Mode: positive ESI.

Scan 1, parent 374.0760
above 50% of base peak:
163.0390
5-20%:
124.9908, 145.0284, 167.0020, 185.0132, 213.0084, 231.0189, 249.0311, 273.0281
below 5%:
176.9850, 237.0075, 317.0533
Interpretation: Candidate ion formulas, none certain: C11H20NO11S+ (100% of fragment height). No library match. RT 125 s.

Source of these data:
Organism: Solanum umbelliferum
Acquired on: maXis
Material: leaf
Method: maXis QTOF, C18, positive mode
Dataset: 3D Nightshade MaXis
